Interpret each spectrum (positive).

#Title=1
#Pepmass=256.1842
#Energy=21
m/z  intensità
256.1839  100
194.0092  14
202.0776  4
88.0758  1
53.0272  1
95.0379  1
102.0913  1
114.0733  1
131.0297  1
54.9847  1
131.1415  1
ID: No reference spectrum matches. Formula: undetermined. The spectrum may be mixed. Elutes at 1367 s.

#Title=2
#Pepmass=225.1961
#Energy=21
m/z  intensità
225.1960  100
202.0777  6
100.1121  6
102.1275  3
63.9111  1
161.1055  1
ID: Tentative composition C13H25N2O+. Elutes at 1367 s.
Peak assignments: 100.1121 C6H14N+; 102.1275 C6H16N+; 225.1960 precursor
Structure candidates for C13H24N2O [M+H]+, most likely first: 0.36 Dicyclohexylurea, O=C(NC1CCCCC1)NC1CCCCC1; 0.64 none of these

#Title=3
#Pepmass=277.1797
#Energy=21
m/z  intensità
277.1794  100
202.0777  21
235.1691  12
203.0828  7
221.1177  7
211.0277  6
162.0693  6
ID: The ion is C17H25O3+. A better scan would help confirm this. Elutes at 1368 s.

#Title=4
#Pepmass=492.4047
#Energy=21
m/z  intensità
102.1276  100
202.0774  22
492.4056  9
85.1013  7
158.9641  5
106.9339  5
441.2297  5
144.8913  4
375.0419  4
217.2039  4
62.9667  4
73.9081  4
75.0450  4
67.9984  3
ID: Tentatively CCCCCCNC(=O)CCC(C)C1CCC2C3C(O)CC4CC(O)CCC4(C)C3CC(O)C12C or a related isomer (C30H53NO4, [M+H]+). A better scan would help confirm this. Elutes at 1368 s.
Peak assignments: 85.1013 C6H13+; 102.1276 C6H16N+; 492.4056 precursor
Structure candidates for C30H53NO4 [M+H]+, most likely first: 0.36 CCCCCCNC(=O)CCC(C)C1CCC2C3C(O)CC4CC(O)CCC4(C)C3CC(O)C12C; 0.05 CCCCCCNC(=O)CCC(C)C1CCC2C3C(O)C(O)C4CC(O)CCC4(C)C3CCC12C (in silico); 0.59 none of these

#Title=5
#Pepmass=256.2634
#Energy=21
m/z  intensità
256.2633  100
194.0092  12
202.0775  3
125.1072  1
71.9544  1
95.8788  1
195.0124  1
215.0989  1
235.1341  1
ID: Tentative composition C16H34NO+. Another ion of the same compound would help confirm this. Elutes at 1368 s.

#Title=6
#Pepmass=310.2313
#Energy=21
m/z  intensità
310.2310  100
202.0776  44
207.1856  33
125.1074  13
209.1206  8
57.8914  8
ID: Tentative composition C17H32N3S+. A better scan would help confirm this. Elutes at 1368 s.

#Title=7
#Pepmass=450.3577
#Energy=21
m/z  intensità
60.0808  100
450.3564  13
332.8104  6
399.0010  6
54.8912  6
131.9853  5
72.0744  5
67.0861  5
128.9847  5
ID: The ion is C27H48NO4+. A better scan would help confirm this. Elutes at 1369 s.
Peak assignments: 60.0808 C3H10N+; 450.3564 precursor

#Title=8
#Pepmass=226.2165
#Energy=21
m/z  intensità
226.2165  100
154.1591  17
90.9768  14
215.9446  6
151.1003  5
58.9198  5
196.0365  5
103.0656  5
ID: The ion is C14H28NO+. A better scan would help confirm this. Elutes at 1369 s.

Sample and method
Organism: Homo sapiens; human cytomegalovirus
MS platform: Thermo Orbitrap Exploris 240
Treatment: HCMV infection with vehicle (water)
Material: cultured primary fibroblast cells
Time: 72 hours post infection
Strain: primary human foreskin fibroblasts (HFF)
Method: positive mode, reversed phase C18
This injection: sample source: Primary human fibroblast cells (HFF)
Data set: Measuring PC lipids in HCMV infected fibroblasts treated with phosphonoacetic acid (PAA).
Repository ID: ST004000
